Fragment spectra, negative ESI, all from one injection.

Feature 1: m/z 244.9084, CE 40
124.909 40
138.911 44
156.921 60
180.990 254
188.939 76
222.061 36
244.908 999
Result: Probably not a sample metabolite as such: copper adduct ion, CuC6H2N2O3S-. The spectrum may be mixed. RT 1143 s.

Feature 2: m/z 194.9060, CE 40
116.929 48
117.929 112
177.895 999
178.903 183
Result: Reads as inorganic or metal-containing ion. RT 1144 s.

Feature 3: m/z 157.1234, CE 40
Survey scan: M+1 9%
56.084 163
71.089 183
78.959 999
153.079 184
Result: Ion formula C9H17O2-; adduct and structure open. Some main peaks are unassigned, so the spectrum may be mixed. RT 1144 s.

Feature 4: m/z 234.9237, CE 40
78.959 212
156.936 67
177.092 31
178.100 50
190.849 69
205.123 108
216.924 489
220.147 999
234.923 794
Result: Reads as inorganic or metal-containing ion. The spectrum may be mixed. RT 1144 s.

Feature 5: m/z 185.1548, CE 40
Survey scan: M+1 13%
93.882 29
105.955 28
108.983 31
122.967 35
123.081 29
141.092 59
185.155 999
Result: Ion formula C11H21O2-; adduct and structure open. RT 1144 s.

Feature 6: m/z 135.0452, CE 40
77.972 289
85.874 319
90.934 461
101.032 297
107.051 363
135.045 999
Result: Ion C8H7O2-, likely [M-H]- of C8H8O2; structure open. The spectrum may be mixed. RT 1144 s.

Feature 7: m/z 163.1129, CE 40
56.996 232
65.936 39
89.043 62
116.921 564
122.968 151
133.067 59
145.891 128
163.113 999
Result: Ion C11H15O-, likely [M-H]- of C11H16O; structure open. The spectrum may be mixed. RT 1144 s.

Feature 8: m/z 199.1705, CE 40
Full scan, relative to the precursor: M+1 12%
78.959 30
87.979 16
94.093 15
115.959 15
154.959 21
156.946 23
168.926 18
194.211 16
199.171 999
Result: Best ion formula, uncertain: C12H23O2-. RT 1144 s.

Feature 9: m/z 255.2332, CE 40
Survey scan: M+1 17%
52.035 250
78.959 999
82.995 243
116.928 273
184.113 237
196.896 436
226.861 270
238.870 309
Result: Best ion formula, uncertain: C16H31O2-. Some main peaks are unassigned, so the spectrum may be mixed. RT 1145 s.

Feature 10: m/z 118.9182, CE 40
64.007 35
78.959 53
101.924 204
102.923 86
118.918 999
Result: Reads as inorganic or metal-containing ion. The spectrum may be mixed. RT 1145 s.

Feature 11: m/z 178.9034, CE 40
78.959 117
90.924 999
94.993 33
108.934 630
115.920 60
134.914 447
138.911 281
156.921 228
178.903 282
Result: Reads as inorganic or metal-containing ion. RT 1145 s.

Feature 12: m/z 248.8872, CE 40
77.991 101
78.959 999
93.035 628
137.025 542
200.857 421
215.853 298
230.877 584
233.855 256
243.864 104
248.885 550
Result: Reads as inorganic or metal-containing ion. The spectrum may be mixed. RT 1146 s.

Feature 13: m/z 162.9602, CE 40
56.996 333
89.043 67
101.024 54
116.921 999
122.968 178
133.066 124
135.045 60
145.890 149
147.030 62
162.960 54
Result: No annotation. The spectrum may be mixed. RT 1146 s.

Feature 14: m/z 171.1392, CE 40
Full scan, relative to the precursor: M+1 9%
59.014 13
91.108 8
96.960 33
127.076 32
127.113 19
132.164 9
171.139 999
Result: Ion C10H19O2-, likely [M-H]- of C10H20O2; structure open. RT 1146 s.
Annotated peaks: m/z 59.014 C2H3O2- | m/z 127.076 C7H11O2- loss of C3H8 | m/z 127.113 C8H15O- loss of C2H4O | m/z 171.139 precursor

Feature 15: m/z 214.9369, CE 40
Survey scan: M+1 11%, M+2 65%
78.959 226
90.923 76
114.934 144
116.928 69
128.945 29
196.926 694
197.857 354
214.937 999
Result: Reads as inorganic or metal-containing ion. RT 1146 s.

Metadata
Instrument: Thermo Q Exactive HF-X Orbitrap
Study design: Mice were infected intraperitoneally with Escherichia coli and serum was collected 48 hours later to study changes in microbial metabolites. Infected mice are compared with uninfected controls by non-targeted metabolomics.
Method: negative ion data-dependent MS/MS
Run type: pooled QC
Run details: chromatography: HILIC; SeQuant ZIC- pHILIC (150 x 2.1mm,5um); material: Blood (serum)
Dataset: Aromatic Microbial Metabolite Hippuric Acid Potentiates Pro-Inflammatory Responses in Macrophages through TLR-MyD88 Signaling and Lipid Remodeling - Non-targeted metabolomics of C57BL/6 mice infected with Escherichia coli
